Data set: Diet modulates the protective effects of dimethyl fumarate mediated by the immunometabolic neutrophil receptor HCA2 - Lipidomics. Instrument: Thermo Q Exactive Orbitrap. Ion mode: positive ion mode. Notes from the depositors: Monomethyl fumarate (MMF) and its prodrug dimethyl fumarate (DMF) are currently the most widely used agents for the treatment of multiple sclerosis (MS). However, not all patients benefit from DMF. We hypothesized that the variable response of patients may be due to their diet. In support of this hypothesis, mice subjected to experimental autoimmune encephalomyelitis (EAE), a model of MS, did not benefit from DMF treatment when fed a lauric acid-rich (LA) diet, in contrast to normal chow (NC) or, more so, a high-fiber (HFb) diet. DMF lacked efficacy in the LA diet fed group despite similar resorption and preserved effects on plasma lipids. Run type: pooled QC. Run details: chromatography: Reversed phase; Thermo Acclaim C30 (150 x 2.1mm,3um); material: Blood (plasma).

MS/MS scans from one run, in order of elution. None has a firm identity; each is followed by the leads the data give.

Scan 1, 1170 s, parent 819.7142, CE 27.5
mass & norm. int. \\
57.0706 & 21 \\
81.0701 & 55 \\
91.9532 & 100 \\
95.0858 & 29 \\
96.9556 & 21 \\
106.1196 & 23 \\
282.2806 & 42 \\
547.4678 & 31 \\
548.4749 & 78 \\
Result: Small ions: 95.0858 C7H11+, 81.0701 C6H9+, 57.0706 C4H9+.

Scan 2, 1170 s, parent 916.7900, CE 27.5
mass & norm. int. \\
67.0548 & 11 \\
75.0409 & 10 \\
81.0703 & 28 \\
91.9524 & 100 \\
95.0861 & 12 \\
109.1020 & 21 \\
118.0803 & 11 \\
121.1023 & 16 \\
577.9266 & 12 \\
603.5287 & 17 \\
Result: Best ion formula, uncertain: C57H106NO7+. A better scan would help confirm this. Much of the strong signal is not assigned to this ion. The spectrum may be mixed.

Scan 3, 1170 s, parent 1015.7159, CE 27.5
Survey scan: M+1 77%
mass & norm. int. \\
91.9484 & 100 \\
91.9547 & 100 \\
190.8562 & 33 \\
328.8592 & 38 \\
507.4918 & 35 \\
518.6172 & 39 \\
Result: Best ion formula, uncertain: C65H100KO6+. This ion alone may not settle the call. Much of the strong signal is not assigned to this ion.

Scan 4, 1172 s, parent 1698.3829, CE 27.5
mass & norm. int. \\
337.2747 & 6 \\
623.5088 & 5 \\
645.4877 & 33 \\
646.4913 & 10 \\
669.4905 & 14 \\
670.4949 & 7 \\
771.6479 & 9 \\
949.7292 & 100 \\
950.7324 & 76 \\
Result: Best ion formula, uncertain: C110H185O12+. This ion alone may not settle the call. Much of the strong signal is not assigned to this ion.

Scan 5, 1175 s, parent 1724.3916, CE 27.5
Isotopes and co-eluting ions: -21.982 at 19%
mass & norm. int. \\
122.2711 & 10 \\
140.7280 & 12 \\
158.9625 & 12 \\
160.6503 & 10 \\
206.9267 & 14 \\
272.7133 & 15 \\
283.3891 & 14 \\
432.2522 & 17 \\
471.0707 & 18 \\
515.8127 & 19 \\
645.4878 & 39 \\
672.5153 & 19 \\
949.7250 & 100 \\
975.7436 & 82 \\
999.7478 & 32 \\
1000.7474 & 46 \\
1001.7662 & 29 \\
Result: Best ion formula, uncertain: C110H188NaO12+. This ion alone may not settle the call. Much of the strong signal is not assigned to this ion.

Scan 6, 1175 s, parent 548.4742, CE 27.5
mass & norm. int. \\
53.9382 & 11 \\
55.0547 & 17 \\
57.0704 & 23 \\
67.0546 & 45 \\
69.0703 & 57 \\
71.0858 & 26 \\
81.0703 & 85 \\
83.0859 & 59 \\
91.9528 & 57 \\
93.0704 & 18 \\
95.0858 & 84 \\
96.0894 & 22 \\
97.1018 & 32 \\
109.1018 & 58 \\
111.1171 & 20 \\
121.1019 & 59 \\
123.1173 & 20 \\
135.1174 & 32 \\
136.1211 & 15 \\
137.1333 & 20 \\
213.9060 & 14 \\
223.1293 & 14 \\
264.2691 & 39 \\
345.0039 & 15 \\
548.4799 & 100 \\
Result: Best ion formula, uncertain: C35H63O4+.

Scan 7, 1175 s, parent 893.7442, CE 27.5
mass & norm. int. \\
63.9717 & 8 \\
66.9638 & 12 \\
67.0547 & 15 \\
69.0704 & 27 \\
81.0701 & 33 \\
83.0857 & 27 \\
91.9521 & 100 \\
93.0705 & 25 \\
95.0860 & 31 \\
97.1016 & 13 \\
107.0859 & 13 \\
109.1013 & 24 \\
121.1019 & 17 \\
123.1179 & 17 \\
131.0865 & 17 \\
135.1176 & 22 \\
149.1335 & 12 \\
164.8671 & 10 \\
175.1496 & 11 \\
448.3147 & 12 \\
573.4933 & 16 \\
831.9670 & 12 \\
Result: Best ion formula, uncertain: C57H98NO6+. What was isolated is the M+1 isotope of that ion. (p = 0.65)

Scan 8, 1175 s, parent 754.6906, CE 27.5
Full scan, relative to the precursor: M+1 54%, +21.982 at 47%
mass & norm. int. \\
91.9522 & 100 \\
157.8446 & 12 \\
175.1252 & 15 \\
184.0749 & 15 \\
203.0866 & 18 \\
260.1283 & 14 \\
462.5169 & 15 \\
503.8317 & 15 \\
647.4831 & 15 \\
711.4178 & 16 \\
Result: Composition C46H92NO6+; not identified further. A better scan would help confirm this. Much of the strong signal is not assigned to this ion.

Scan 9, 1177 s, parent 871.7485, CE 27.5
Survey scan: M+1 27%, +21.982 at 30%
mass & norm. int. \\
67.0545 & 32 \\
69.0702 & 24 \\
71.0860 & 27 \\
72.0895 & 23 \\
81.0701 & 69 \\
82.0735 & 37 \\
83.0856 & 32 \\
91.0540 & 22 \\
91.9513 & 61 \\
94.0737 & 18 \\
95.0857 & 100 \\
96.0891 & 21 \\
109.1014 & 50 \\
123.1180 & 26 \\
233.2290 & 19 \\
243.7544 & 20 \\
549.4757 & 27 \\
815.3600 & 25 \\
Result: Best ion formula, uncertain: C54H99N2O6+. This ion alone may not settle the call. (p = 0.63).
Peak assignments: 67.0545 C5H7+; 69.0702 C5H9+; 71.0860 C5H11+; 81.0701 C6H9+; 83.0856 C6H11+; 91.0540 C7H7+; 95.0857 C7H11+; 109.1014 C8H13+; 123.1180 C9H15+; 549.4757 C34H63NO4+•

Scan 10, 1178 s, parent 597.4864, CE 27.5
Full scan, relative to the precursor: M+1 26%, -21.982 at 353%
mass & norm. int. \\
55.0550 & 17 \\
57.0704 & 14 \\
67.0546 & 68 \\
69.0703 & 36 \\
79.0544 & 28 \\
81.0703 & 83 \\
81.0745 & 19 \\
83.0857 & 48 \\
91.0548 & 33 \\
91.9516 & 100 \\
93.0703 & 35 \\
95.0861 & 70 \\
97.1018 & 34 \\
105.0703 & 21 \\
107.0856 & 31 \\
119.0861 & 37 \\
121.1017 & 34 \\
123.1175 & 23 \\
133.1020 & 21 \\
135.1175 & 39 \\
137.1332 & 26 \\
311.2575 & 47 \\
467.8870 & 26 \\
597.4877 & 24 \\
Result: Small ions: 137.1332 C10H17+, 135.1175 C10H15+, 133.1020 C10H13+, 123.1175 C9H15+, 121.1017 C9H13+, 119.0861 C9H11+, 107.0856 C8H11+, 105.0703 C8H9+, 97.1018 C7H13+, 95.0861 C7H11+, 93.0703 C7H9+, 91.0548 C7H7+, 83.0857 C6H11+, 81.0703 C6H9+, 79.0544 C6H7+, 69.0703 C5H9+, 67.0546 C5H7+, 57.0704 C4H9+, 55.0550 C4H7+.

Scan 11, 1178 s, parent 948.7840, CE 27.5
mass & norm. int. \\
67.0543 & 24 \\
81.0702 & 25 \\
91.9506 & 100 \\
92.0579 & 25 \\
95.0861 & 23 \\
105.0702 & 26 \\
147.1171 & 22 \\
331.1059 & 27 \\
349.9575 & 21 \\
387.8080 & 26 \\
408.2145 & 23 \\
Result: Small ions: 147.1171 C11H15+, 105.0702 C8H9+, 95.0861 C7H11+, 81.0702 C6H9+, 67.0543 C5H7+.

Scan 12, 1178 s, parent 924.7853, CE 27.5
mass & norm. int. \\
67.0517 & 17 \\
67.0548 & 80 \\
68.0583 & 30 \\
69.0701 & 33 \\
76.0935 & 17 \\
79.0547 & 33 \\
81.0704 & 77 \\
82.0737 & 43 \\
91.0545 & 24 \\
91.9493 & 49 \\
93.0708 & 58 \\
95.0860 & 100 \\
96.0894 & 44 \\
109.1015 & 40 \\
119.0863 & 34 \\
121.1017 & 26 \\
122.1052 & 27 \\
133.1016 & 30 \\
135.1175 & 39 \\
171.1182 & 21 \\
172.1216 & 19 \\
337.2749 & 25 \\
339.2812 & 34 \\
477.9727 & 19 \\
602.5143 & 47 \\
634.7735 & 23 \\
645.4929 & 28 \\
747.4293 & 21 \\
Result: Best ion formula, uncertain: C59H104NO6+. What was isolated is the M+2 isotope of that ion. (p = 0.53) The spectrum may be mixed.

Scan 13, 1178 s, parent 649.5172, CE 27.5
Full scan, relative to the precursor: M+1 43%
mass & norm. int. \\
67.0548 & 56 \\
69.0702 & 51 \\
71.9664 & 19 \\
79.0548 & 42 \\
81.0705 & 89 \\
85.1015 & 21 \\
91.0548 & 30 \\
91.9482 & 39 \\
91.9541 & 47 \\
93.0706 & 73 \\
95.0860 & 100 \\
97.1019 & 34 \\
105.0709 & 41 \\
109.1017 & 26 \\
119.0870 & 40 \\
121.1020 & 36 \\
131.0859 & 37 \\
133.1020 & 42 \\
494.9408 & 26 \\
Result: Ion C43H69O4+, likely [M+H-H2O]+ of C43H70O5; structure open. (p = 0.81).
Peak assignments: 67.0548 C5H7+; 69.0702 C5H9+; 79.0548 C6H7+; 81.0705 C6H9+; 85.1015 C6H13+; 91.0548 C7H7+; 93.0706 C7H9+; 95.0860 C7H11+; 97.1019 C7H13+; 105.0709 C8H9+; 109.1017 C8H13+; 119.0870 C9H11+; 121.1020 C9H13+; 131.0859 C10H11+; 133.1020 C10H13+

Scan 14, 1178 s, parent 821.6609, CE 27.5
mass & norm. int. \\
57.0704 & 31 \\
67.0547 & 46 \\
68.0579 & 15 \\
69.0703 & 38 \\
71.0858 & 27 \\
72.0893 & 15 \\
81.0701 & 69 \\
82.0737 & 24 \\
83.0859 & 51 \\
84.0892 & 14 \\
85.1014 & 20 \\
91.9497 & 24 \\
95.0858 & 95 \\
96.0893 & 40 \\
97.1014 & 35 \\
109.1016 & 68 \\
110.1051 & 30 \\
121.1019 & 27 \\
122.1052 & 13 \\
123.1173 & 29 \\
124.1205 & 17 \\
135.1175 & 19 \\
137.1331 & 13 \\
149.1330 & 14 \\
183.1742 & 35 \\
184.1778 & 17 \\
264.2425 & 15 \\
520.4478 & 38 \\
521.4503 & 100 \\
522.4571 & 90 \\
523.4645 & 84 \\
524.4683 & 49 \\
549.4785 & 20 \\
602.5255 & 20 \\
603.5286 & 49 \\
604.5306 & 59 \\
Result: Best ion formula, uncertain: C51H90NaO6+. This ion alone may not settle the call. (p = 0.68) The spectrum may be mixed.
Peak assignments: 57.0704 C4H9+; 67.0547 C5H7+; 69.0703 C5H9+; 71.0858 C5H11+; 81.0701 C6H9+; 83.0859 C6H11+; 85.1014 C6H13+; 95.0858 C7H11+; 97.1014 C7H13+; 109.1016 C8H13+; 121.1019 C9H13+; 123.1173 C9H15+; 135.1175 C10H15+; 137.1331 C10H17+; 149.1330 C11H17+; 183.1742 C12H23O+

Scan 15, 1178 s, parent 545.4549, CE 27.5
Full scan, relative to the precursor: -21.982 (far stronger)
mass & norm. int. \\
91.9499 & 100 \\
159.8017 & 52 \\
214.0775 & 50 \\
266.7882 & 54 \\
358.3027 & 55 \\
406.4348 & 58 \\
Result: Composition C33H62NaO4+; not identified further. This ion alone may not settle the call. Much of the strong signal is not assigned to this ion.

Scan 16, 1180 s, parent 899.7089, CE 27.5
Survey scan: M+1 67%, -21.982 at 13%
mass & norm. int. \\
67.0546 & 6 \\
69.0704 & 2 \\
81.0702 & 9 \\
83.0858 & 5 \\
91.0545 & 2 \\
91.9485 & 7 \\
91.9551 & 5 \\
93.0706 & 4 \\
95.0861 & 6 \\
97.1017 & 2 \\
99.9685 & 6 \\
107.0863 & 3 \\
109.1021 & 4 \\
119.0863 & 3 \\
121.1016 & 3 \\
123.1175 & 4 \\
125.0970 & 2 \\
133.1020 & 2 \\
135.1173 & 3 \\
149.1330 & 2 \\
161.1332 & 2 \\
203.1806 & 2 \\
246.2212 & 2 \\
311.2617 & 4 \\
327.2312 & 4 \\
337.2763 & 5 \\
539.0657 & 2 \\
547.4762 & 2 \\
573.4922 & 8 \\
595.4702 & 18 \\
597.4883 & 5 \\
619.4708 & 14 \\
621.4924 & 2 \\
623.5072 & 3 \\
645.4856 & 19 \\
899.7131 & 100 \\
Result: Best ion formula, uncertain: C57H96NaO6+.
Peak assignments: 67.0546 C5H7+; 69.0704 C5H9+; 81.0702 C6H9+; 83.0858 C6H11+; 91.0545 C7H7+; 93.0706 C7H9+; 95.0861 C7H11+; 97.1017 C7H13+; 107.0863 C8H11+; 109.1021 C8H13+; 119.0863 C9H11+; 121.1016 C9H13+; 123.1175 C9H15+; 125.0970 C8H13O+; 133.1020 C10H13+; 135.1173 C10H15+; 149.1330 C11H17+; 161.1332 C12H17+; 203.1806 C15H23+; 337.2763 C21H37O3+; 547.4762 C35H63O4+; 573.4922 C37H65O4+; 621.4924 C41H65O4+; 899.7131 precursor
